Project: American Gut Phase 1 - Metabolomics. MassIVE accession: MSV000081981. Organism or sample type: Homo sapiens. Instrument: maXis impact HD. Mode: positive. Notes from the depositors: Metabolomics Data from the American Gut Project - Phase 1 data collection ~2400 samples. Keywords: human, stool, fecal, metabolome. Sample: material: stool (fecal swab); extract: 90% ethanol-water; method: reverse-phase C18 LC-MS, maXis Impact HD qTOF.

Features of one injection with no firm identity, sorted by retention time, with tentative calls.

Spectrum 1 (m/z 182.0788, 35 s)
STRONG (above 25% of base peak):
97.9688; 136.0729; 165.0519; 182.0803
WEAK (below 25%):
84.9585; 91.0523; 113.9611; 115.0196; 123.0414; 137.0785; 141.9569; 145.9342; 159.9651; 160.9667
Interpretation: Losses from the precursor: NH3 to 165.0519, CH2O2 to 136.0729. Formula: undetermined. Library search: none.

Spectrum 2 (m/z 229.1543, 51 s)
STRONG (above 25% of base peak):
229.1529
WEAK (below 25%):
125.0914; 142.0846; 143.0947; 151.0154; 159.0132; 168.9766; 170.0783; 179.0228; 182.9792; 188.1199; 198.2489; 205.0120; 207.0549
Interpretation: The ion is C11H21N2O3+. A better scan would help confirm this.

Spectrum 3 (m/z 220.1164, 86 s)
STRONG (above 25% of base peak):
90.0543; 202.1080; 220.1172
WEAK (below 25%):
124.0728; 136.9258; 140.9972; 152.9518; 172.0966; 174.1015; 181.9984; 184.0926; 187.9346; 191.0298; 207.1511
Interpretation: Likely pantothenic acid, CC(C)(CO)C(O)C(=O)NCCC(=O)O (C9H17NO5, [M+H]+). Class: Organooxygen compounds. A better scan would help confirm this.
Annotated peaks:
- 90.0543 = C3H8NO2+
- 172.0966 = C8H14NO3+ loss of CH4O2
- 202.1080 = C9H16NO4+ loss of H2O
- 220.1172 = C9H18NO5+ (precursor)
Ranked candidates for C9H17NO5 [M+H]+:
- 81% pantothenic acid, CC(C)(CO)C(O)C(=O)NCCC(=O)O
- 19% not listed

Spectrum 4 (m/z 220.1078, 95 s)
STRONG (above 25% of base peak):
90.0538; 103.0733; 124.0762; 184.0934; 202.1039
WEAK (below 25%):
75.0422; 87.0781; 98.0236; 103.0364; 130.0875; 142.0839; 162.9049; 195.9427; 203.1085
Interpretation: By mass alone: 124.0762 C7H10NO+, 98.0236 C4H4NO2+, 90.0538 C3H8NO2+. Formula: undetermined. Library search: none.

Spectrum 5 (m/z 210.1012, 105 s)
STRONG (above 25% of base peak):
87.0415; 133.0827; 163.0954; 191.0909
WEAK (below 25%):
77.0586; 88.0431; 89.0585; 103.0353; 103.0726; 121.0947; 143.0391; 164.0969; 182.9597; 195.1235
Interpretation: By mass alone: 89.0585 C4H9O2+, 77.0586 C3H9O2+. Formula: undetermined. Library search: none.

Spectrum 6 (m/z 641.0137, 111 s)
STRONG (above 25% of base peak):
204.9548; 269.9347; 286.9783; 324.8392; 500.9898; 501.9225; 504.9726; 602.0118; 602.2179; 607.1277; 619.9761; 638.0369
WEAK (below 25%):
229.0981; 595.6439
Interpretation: Likely inorganic or metal-containing ion.

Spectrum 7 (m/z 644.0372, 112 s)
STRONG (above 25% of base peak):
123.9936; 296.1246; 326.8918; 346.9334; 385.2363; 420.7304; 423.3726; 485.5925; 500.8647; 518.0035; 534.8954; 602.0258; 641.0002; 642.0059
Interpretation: Ion formula probably C25H23BrN7O5S2+. A better scan would help confirm this.

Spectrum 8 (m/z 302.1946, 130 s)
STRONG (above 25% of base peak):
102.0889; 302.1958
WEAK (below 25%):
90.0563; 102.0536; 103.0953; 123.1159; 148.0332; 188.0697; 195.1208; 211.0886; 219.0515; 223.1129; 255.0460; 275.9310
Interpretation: The ion is C15H28NO5+. A better scan would help confirm this.

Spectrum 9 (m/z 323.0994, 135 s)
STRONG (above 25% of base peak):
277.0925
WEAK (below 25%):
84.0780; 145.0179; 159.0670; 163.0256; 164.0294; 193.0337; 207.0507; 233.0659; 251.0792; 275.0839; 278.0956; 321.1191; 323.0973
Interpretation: Likely metal adduct ion.

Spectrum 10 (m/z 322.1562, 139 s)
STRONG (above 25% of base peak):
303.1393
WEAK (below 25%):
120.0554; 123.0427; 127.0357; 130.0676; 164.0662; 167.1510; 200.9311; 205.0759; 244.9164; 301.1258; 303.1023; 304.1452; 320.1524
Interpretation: Formula candidates: C18H25ClNO2+ (35% of fragment height). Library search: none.

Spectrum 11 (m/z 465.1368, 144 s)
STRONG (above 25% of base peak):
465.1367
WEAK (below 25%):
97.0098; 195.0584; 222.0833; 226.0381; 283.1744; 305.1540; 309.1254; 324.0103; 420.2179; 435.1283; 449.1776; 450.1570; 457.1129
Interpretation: Ion formula probably C20H26NaO11+. A better scan would help confirm this.

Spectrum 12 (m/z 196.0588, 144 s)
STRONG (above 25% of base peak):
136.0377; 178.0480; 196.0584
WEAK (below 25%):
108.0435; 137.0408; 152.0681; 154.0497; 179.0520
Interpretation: Losses from the precursor: H2O to 178.0480, C2H4O2 to 136.0377. Formula: undetermined. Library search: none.

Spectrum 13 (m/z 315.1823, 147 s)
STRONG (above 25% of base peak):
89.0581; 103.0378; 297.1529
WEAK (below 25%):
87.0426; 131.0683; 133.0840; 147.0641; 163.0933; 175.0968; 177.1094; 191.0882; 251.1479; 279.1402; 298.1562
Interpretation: Reads as magnesium adduct ion (MgC15H31O3S+).

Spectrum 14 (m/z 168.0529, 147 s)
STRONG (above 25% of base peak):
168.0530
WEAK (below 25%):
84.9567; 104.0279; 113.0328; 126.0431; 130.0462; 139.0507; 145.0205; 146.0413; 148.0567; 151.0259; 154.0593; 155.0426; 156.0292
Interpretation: Losses from the precursor: NH3 to 151.0259, C2H2O to 126.0431. Formula: undetermined. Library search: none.

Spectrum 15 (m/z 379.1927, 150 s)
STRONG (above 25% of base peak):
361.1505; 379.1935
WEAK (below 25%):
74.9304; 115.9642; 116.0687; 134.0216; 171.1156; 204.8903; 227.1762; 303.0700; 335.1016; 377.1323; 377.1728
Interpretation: Ion formula probably C15H32NaO9+. This ion alone may not settle the call.

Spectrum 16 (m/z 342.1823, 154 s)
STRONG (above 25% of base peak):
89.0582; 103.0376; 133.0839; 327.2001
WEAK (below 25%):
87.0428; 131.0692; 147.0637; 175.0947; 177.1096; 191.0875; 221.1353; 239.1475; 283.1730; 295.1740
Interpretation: Reads as magnesium adduct ion (MgC18H28N3S+).

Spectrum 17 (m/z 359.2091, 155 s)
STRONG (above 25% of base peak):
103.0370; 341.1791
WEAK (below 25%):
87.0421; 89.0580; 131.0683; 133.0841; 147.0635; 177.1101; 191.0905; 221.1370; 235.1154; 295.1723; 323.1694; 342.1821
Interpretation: Reads as magnesium adduct ion (MgC17H35O4S+).

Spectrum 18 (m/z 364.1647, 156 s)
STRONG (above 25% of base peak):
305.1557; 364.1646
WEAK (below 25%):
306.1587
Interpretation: Ion formula probably C21H22N3O3+. A better scan would help confirm this.

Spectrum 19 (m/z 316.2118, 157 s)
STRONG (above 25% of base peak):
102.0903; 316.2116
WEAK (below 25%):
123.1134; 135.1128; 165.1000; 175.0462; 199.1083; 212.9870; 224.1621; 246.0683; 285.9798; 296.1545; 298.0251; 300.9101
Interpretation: The ion is C16H30NO5+. A better scan would help confirm this.

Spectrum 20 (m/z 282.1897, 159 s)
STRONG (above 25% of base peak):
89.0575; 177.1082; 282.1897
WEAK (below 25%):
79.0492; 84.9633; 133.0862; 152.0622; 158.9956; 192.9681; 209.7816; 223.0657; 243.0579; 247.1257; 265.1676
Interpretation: Ion formula probably C12H28NO6+. A better scan would help confirm this. Some main peaks are unassigned, so the spectrum may be mixed.

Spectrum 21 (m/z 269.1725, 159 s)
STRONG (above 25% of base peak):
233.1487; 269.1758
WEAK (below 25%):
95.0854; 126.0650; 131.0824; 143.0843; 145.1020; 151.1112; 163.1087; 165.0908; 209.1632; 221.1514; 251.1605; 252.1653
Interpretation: Losses from the precursor: H2O to 251.1605. Formula: undetermined. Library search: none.

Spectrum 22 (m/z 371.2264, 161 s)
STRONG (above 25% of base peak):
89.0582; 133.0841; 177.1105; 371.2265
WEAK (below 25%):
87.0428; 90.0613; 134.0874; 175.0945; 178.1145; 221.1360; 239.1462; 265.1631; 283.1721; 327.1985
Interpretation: The ion is C16H35O9+. A better scan would help confirm this. Some main peaks are unassigned, so the spectrum may be mixed.

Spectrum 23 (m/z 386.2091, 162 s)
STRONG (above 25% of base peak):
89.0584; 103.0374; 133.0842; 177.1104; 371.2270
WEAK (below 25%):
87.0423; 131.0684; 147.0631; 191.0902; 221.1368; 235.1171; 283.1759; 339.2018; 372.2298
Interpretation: Reads as magnesium adduct ion (MgC13H34N2O9+).

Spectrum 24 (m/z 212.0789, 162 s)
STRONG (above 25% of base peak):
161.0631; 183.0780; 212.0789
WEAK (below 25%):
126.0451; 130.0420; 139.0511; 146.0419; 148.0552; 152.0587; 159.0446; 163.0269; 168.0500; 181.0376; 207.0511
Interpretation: Losses from the precursor: CH5N to 181.0376, C2H4O2 to 152.0587. Formula: undetermined. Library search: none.

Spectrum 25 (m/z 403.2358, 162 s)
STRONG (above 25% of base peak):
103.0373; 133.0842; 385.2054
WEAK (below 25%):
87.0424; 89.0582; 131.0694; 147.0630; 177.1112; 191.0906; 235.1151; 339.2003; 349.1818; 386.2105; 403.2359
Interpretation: Reads as magnesium adduct ion (MgC14H36N4O6Na+).

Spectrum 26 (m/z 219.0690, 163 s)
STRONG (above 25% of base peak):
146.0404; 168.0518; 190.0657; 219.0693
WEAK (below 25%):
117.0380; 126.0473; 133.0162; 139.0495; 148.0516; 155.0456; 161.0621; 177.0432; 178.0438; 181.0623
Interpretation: Formula: undetermined. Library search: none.

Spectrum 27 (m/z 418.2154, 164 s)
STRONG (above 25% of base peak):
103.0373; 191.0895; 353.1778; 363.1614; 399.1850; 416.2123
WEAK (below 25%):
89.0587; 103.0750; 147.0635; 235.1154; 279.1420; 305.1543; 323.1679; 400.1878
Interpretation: By mass alone: 89.0587 C4H9O2+. Formula: undetermined. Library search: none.

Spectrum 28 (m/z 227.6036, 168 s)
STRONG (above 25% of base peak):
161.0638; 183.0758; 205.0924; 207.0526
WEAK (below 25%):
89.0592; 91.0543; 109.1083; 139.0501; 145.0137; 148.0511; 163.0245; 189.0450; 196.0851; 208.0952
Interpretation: Formula: undetermined. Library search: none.

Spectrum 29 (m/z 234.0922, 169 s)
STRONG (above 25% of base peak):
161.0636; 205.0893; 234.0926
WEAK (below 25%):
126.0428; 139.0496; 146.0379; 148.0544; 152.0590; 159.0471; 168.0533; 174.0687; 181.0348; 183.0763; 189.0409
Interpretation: Formula: undetermined. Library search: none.
